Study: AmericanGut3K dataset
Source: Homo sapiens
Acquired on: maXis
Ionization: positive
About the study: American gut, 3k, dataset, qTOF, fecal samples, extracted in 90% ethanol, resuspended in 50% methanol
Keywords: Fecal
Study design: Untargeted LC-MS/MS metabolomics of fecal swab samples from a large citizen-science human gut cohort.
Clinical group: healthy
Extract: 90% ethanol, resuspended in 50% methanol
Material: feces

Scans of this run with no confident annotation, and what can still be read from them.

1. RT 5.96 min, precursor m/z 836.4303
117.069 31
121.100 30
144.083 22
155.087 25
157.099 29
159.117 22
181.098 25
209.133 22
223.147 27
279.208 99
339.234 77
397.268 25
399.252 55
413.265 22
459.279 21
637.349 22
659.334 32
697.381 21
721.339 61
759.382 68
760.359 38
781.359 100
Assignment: Best ion formula, uncertain: C41H58N9O10+. Another ion of the same compound would help confirm this.
Annotated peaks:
117.069 C9H9+
121.100 C9H13+
159.117 C12H15+
181.098 C9H13N2O2+
209.133 C16H17+
223.147 C17H19+
279.208 C16H27N2O2+
339.234 C12H31N6O5+
721.339 C38H49N4O10+
759.382 C39H51N8O8+

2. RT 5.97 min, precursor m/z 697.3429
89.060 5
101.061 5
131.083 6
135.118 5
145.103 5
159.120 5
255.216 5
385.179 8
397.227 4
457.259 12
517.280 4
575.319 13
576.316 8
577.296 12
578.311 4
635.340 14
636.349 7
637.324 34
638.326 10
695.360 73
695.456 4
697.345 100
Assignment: Low-mass fragments fit 101.061 C5H9O2+, 89.060 C4H9O2+.

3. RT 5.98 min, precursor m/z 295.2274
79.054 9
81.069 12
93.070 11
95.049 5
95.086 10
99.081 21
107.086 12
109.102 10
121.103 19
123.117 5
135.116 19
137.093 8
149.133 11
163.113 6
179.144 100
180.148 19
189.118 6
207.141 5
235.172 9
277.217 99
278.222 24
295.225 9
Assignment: Tentatively the lipid FA 18:3;O (C18H30O3, [M+H]+).
